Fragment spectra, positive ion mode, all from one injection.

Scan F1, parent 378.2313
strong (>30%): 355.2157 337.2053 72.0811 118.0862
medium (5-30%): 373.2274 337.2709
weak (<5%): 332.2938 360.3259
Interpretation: By mass alone: 118.0862 C5H12NO2+, 72.0811 C4H10N+. RT 6.0 min.

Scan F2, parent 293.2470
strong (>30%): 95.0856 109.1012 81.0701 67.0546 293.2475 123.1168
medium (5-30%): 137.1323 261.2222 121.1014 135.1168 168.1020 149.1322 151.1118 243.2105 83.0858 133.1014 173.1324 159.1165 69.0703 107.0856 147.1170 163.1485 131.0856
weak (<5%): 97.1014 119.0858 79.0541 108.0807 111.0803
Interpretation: A weak lead: FA 18:3 methyl ester, C19H32O2, [M+H]+. RT 6.1 min.
Peaks:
- 67.0546: C5H7+
- 69.0703: C5H9+
- 79.0541: C6H7+
- 81.0701: C6H9+
- 83.0858: C6H11+
- 95.0856: C7H11+
- 97.1014: C7H13+
- 107.0856: C8H11+
- 109.1012: C8H13+
- 111.0803: C7H11O+
- 119.0858: C9H11+
- 121.1014: C9H13+
- 123.1168: C9H15+
- 131.0856: C10H11+
- 133.1014: C10H13+
- 135.1168: C10H15+
- 137.1323: C10H17+
- 147.1170: C11H15+
- 149.1322: C11H17+
- 151.1118: C10H15O+
- 159.1165: C12H15+
- 163.1485: C12H19+
- 243.2105: C18H27+ (loss of CH6O2)
- 261.2222: C18H29O+ (loss of CH4O)
- 293.2475: precursor

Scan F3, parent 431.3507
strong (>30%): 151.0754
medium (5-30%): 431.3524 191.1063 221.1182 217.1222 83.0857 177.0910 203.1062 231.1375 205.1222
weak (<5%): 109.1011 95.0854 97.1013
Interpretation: Likely formula C28H46O3 ([M+H]+, ion C28H47O3+). Likely class: Prenol lipids. RT 6.1 min.
Ranked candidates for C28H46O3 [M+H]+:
- Cc1c(O)cc2c(c1C)OC(C)(C(=O)CCC(C)CCCC(C)CCCC(C)C)CC2 (in silico), p=0.08
- Cc1c(O)cc2c(c1C)OC(C)(CCCC(C)CCCC(C)CCCC(C)C)CC2=O, p=0.04
- something else, p=0.88
Peaks:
- 83.0857: C6H11+
- 95.0854: C7H11+
- 97.1013: C7H13+
- 109.1011: C8H13+
- 151.0754: C9H11O2+
- 177.0910: C11H13O2+
- 191.1063: C12H15O2+
- 203.1062: C13H15O2+
- 205.1222: C13H17O2+
- 217.1222: C14H17O2+
- 221.1182: C13H17O3+
- 231.1375: C15H19O2+
- 431.3524: precursor

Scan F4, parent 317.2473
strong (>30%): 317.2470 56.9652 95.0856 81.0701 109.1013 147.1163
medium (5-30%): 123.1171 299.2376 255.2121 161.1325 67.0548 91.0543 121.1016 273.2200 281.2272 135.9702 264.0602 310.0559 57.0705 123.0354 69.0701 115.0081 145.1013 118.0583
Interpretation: Likely formula C21H32O2 ([M+H]+, ion C21H33O2+). Likely class: Steroids and steroid derivatives. RT 6.2 min.
Ranked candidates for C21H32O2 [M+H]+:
- pregnenolone, CC(=O)C1CCC2C3CC=C4CC(O)CCC4(C)C3CCC12C, p=0.30
- pregn-20-yne-3,17-diol, (3alpha,5beta,17alpha)-, C#CC1(O)CCC2C3CCC4CC(O)CCC4(C)C3CCC21C, p=0.17
- 3-Ethynyl-5alpha-androstane-3beta,17beta-diol, C#CC1(O)CCC2(C)C(CCC3C4CCC(O)C4(C)CCC32)C1, p=0.10
- CC(=O)OC1CCC2(C)C(CCC3C4CCC(C)=C4CCC32)C1, p=0.10
- something else, p=0.33
Peaks:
- 57.0705: C4H9+
- 67.0548: C5H7+
- 69.0701: C5H9+
- 81.0701: C6H9+
- 91.0543: C7H7+
- 95.0856: C7H11+
- 109.1013: C8H13+
- 121.1016: C9H13+
- 123.1171: C9H15+
- 145.1013: C11H13+
- 147.1163: C11H15+
- 161.1325: C12H17+
- 281.2272: C21H29+ (loss of 2 H2O)
- 299.2376: C21H31O+ (loss of H2O)
- 317.2470: precursor

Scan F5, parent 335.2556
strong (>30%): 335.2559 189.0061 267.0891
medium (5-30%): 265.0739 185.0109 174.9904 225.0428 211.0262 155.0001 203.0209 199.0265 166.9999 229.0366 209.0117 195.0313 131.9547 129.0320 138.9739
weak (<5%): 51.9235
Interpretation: Composition C19H36NaO3+; not identified further. Another ion of the same compound would help confirm this. RT 6.3 min.

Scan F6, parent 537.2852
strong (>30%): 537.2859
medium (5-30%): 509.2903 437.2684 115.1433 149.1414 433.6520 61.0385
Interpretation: Best ion formula, uncertain: C33H37N4O3+. This scan alone may not settle the call. RT 6.4 min.
Peaks:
- 437.2684: C29H33N4+
- 509.2903: C32H37N4O2+ (loss of CO)
- 537.2859: precursor

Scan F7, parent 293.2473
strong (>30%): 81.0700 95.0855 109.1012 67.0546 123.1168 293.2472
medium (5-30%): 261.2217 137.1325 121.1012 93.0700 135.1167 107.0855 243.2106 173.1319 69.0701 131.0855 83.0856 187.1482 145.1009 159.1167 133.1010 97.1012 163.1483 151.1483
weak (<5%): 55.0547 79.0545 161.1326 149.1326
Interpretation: A weak lead: FA 18:3 methyl ester, C19H32O2, [M+H]+. RT 7.0 min.
Peaks:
- 55.0547: C4H7+
- 67.0546: C5H7+
- 69.0701: C5H9+
- 79.0545: C6H7+
- 81.0700: C6H9+
- 83.0856: C6H11+
- 93.0700: C7H9+
- 95.0855: C7H11+
- 97.1012: C7H13+
- 107.0855: C8H11+
- 109.1012: C8H13+
- 121.1012: C9H13+
- 123.1168: C9H15+
- 131.0855: C10H11+
- 133.1010: C10H13+
- 135.1167: C10H15+
- 137.1325: C10H17+
- 145.1009: C11H13+
- 149.1326: C11H17+
- 151.1483: C11H19+
- 159.1167: C12H15+
- 161.1326: C12H17+
- 163.1483: C12H19+
- 243.2106: C18H27+ (loss of CH6O2)
- 261.2217: C18H29O+ (loss of CH4O)
- 293.2472: precursor

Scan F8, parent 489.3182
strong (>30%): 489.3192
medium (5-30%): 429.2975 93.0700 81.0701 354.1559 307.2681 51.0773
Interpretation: Best ion formula, uncertain: C27H46NaO6+. RT 7.2 min.
Peaks:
- 81.0701: C6H9+
- 93.0700: C7H9+
- 429.2975: C25H42NaO4+ (loss of C2H4O2)
- 489.3192: precursor

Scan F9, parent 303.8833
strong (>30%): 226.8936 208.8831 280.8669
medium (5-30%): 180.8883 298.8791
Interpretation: Reads as inorganic or metal-containing ion. RT 10.3 min.

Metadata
Organism or sample type: Homo sapiens
MS platform: Q Exactive
Clinical group: rheumatoid arthritis
Treatment: Rox diet
Time: 14 days after diet start
Material: feces
Data set: Pilot Data - Human Rheumatoid arthritis
Keywords: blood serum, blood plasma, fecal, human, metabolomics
